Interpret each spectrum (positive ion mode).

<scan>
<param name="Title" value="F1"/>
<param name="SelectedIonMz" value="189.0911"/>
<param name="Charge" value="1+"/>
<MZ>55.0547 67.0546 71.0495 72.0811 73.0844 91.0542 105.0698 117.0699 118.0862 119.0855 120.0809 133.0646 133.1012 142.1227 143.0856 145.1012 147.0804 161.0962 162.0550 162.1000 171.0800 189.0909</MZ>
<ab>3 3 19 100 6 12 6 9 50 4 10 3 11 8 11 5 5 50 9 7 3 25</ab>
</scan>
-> The ion is C12H13O2+. A better scan would help confirm this. Some main peaks are unassigned, so the spectrum may be mixed. Observed at 138 s.

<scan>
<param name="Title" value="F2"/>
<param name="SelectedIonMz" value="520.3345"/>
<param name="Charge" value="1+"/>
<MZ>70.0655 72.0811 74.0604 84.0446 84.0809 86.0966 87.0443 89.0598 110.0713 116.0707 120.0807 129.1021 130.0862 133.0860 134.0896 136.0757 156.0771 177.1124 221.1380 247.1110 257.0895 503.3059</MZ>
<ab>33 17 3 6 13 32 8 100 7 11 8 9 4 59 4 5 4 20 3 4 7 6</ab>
<annotation>"" "" "" "" "" "" "C4H7O2+" "C4H9O2+" "" "" "" "" "" "" "" "" "" "C8H17O4+" "" "C18H15O+" "" "C22H47O12+"</annotation>
</scan>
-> Tentative composition C22H50NO12+. Class: Organooxygen compounds. Confidence 0.81. Observed at 142 s.

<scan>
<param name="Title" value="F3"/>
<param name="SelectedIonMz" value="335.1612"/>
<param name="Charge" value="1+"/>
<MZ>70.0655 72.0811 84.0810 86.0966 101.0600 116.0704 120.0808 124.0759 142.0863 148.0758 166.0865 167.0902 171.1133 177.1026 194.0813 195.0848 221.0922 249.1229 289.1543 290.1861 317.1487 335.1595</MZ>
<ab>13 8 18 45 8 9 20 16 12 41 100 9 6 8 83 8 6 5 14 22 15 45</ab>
<annotation>"C4H8N+" "C4H10N+" "C5H10N+" "C5H12N+" "C5H9O2+" "C5H10NO2+" "C8H10N+" "C7H10NO+" "C7H12NO2+" "C9H10NO+" "C9H12NO2+" "" "C8H15N2O2+" "C10H13N2O+" "C10H12NO3+" "" "C11H13N2O3+" "C13H17N2O3+" "C16H21N2O3+" "" "C17H21N2O4+" "C17H23N2O5+ (precursor)"</annotation>
</scan>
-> Ion C17H23N2O5+, likely [M+H]+ of C17H22N2O5; structure open. Confidence 0.74. Observed at 143 s.

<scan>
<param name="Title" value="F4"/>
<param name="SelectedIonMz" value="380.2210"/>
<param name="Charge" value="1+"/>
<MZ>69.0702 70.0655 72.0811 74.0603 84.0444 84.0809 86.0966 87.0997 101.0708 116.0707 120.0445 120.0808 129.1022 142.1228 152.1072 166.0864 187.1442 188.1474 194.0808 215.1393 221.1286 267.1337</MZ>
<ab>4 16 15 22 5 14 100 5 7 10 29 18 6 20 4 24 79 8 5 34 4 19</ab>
<annotation>"C5H9+" "C4H8N+" "C4H10N+" "C3H8NO+" "C4H6NO+" "C5H10N+" "C5H12N+" "" "C4H9N2O+" "C5H10NO2+" "C7H6NO+" "C8H10N+" "C6H13N2O+" "C8H16NO+" "" "C9H12NO2+" "C9H19N2O2+" "" "C10H12NO3+" "C10H19N2O3+" "" ""</annotation>
</scan>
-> Tentative composition C16H34N3O5S+. Another ion of the same compound would help confirm this. Confidence 0.51. Observed at 143 s.

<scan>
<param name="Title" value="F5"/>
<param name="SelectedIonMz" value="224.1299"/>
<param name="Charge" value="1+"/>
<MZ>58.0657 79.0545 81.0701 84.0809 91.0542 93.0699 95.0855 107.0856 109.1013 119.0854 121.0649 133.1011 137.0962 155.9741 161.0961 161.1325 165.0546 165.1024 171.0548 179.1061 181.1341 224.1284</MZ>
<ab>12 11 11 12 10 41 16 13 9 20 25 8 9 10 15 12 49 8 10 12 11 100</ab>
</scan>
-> Fragments with one fitting formula: 161.1325 C12H17+, 119.0854 C9H11+, 109.1013 C8H13+, 107.0856 C8H11+, 95.0855 C7H11+, 93.0699 C7H9+, 91.0542 C7H7+, 84.0809 C5H10N+, 81.0701 C6H9+, 79.0545 C6H7+, 58.0657 C3H8N+. Formula: undetermined. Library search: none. Observed at 144 s.

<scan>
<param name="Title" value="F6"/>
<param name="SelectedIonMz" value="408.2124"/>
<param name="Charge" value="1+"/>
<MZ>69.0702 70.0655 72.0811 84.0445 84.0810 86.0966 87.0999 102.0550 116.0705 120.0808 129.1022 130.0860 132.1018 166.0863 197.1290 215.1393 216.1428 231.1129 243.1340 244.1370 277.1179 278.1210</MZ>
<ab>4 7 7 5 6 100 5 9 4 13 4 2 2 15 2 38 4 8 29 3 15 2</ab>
<annotation>"C5H9+" "C4H8N+" "C4H10N+" "C4H6NO+" "C5H10N+" "C5H12N+" "" "C4H8NO2+" "" "C8H10N+" "C6H13N2O+" "" "" "C9H12NO2+" "" "C10H19N2O3+" "" "C13H15N2O2+" "C11H19N2O4+" "" "C14H17N2O4+" ""</annotation>
</scan>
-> Tentatively Ile-Glu-Phe, CCC(C)C(N)C(=O)NC(CCC(=O)O)C(=O)NC(Cc1ccccc1)C(=O)O or a related isomer (C20H29N3O6, [M+H]+). Confidence 0.52. Observed at 145 s.
Structure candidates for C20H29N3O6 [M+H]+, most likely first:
34% Ile-Glu-Phe, CCC(C)C(N)C(=O)NC(CCC(=O)O)C(=O)NC(Cc1ccccc1)C(=O)O
9% Leu-Glu-Phe, CC(C)CC(N)C(=O)NC(CCC(=O)O)C(=O)NC(Cc1ccccc1)C(=O)O
4% Glu-Ile-Phe, CCC(C)C(NC(=O)C(N)CCC(=O)O)C(=O)NC(Cc1ccccc1)C(=O)O
53% not listed

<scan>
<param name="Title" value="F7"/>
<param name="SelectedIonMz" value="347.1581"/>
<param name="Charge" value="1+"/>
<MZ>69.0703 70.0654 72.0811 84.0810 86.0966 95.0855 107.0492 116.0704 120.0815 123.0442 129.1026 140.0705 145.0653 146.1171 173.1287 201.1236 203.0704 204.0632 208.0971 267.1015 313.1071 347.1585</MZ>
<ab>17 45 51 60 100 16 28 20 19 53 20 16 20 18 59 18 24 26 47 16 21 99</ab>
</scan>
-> Fragments with one fitting formula: 129.1026 C6H13N2O+, 120.0815 C8H10N+, 116.0704 C5H10NO2+, 95.0855 C7H11+, 86.0966 C5H12N+, 84.0810 C5H10N+, 72.0811 C4H10N+, 70.0654 C4H8N+, 69.0703 C5H9+. Formula: undetermined. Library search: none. Observed at 146 s.

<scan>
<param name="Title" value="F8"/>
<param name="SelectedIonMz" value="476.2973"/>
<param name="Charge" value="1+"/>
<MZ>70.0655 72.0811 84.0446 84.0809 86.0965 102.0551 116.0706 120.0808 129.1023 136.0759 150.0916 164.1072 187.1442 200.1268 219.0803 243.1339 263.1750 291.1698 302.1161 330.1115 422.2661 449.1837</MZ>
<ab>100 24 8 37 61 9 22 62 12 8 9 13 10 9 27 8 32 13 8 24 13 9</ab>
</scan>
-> Mass differences fit 3 H2O to 422.2661. Fragments with one fitting formula: 164.1072 C10H14NO+, 150.0916 C9H12NO+, 136.0759 C8H10NO+, 120.0808 C8H10N+, 116.0706 C5H10NO2+, 102.0551 C4H8NO2+, 86.0965 C5H12N+, 84.0809 C5H10N+, 84.0446 C4H6NO+, 72.0811 C4H10N+, 70.0655 C4H8N+. Formula: undetermined. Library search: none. Observed at 147 s.

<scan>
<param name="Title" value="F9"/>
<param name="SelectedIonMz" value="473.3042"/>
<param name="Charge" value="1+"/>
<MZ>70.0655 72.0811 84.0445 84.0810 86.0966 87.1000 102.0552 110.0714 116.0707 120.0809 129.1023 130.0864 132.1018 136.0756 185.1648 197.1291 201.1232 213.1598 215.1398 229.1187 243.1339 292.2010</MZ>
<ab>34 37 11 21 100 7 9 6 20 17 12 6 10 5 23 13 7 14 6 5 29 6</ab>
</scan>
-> Fragments with one fitting formula: 120.0809 C8H10N+, 116.0707 C5H10NO2+, 102.0552 C4H8NO2+, 86.0966 C5H12N+, 84.0810 C5H10N+, 84.0445 C4H6NO+, 72.0811 C4H10N+, 70.0655 C4H8N+. Candidate ion formulas, none certain: C24H45N2O5S+, score 0.32. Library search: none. Observed at 147 s.

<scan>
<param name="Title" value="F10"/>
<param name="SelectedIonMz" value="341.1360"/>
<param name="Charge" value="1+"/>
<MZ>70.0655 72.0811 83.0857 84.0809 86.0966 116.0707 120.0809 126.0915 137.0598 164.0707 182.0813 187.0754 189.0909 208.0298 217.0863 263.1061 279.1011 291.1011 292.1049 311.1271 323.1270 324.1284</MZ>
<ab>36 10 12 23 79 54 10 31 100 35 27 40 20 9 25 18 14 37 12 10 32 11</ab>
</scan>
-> Mass differences fit H2O to 323.1270, CH2O to 311.1271. Fragments with one fitting formula: 120.0809 C8H10N+, 116.0707 C5H10NO2+, 86.0966 C5H12N+, 84.0809 C5H10N+, 83.0857 C6H11+, 72.0811 C4H10N+, 70.0655 C4H8N+. Formula: undetermined. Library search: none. Observed at 147 s.

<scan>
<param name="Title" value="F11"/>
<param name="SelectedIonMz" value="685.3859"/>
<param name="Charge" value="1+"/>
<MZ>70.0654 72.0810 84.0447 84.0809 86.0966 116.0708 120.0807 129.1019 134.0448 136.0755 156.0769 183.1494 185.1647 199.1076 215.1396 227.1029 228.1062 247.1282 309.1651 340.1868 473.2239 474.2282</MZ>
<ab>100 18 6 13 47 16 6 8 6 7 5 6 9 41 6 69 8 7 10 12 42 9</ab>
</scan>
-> Fragments with one fitting formula: 120.0807 C8H10N+, 116.0708 C5H10NO2+, 86.0966 C5H12N+, 84.0809 C5H10N+, 84.0447 C4H6NO+, 72.0810 C4H10N+, 70.0654 C4H8N+. Formula: undetermined. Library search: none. Observed at 147 s.

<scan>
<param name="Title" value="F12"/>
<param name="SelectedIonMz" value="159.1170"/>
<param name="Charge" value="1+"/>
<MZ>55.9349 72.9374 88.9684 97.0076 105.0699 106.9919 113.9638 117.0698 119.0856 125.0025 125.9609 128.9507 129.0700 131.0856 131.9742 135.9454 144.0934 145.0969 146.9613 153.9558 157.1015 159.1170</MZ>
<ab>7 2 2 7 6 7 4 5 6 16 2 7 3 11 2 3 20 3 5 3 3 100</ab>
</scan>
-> Tentative composition C12H15+. Observed at 150 s.

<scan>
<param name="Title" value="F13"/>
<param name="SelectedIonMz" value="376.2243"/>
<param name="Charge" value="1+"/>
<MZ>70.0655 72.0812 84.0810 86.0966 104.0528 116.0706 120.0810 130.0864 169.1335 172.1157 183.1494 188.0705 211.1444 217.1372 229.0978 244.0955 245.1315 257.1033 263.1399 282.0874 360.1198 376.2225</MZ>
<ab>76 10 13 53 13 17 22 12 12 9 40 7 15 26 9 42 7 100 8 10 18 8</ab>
<annotation>"C4H8N+" "C4H10N+" "C5H10N+" "C5H12N+" "" "C5H10NO2+" "C8H10N+" "C6H12NO2+" "C9H17N2O+" "" "C10H19N2O+" "C11H10NO2+" "C11H19N2O2+" "" "C13H13N2O2+" "C14H14NO3+" "C19H17+" "C15H15NO3+•" "C14H19N2O3+" "" "" "C20H30N3O4+ (precursor)"</annotation>
</scan>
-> Ion C20H30N3O4+, likely [M+H]+ of C20H29N3O4; structure open. A better scan would help confirm this. Confidence 0.81. Observed at 151 s.
Structure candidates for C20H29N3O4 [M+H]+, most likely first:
15% Ile-Phe-Pro, CCC(C)C(N)C(=O)NC(Cc1ccccc1)C(=O)N1CCCC1C(=O)O
8% Leu-Phe-Pro, CC(C)CC(N)C(=O)NC(Cc1ccccc1)C(=O)N1CCCC1C(=O)O
4% Phe-Ile-Pro, CCC(C)C(NC(=O)C(N)Cc1ccccc1)C(=O)N1CCCC1C(=O)O
73% not listed

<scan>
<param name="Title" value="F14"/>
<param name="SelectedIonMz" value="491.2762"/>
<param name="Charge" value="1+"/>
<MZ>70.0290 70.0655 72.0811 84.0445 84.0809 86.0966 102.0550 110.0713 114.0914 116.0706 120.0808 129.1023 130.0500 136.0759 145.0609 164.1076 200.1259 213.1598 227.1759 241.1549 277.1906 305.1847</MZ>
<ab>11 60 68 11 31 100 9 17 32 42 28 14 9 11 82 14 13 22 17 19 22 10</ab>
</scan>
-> Fragments with one fitting formula: 164.1076 C10H14NO+, 145.0609 C5H9N2O3+, 136.0759 C8H10NO+, 130.0500 C5H8NO3+, 120.0808 C8H10N+, 116.0706 C5H10NO2+, 102.0550 C4H8NO2+, 86.0966 C5H12N+, 84.0809 C5H10N+, 84.0445 C4H6NO+, 72.0811 C4H10N+, 70.0655 C4H8N+, 70.0290 C3H4NO+. Candidate ion formulas, none certain: C26H39N2O7+, score 0.13. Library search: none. Observed at 153 s.

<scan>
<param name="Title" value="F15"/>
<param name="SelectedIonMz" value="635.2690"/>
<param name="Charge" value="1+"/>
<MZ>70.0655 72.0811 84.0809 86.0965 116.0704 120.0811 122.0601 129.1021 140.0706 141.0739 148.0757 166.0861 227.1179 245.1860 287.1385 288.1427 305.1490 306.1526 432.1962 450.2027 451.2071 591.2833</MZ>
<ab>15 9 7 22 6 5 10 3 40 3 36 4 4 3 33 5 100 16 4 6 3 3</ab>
<annotation>"C4H8N+" "C4H10N+" "C5H10N+" "C5H12N+" "C5H10NO2+" "C8H10N+" "C7H8NO+" "" "C7H10NO2+" "" "C9H10NO+" "C9H12NO2+" "" "" "C16H19N2O3+" "" "C16H21N2O4+" "" "" "C25H28N3O5+" "" ""</annotation>
</scan>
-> Ion C33H39N4O9+, likely [M+H]+ of C33H38N4O9; structure open. A better scan would help confirm this. Confidence 0.83. Observed at 154 s.

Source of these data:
Source: Mus musculus
Acquired on: Q Exactive
Preparation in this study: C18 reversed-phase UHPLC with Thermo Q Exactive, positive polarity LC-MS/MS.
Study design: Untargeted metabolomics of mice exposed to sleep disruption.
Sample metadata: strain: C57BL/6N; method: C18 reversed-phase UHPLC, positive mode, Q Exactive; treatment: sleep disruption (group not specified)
Study: ONR MouseStudy
MassIVE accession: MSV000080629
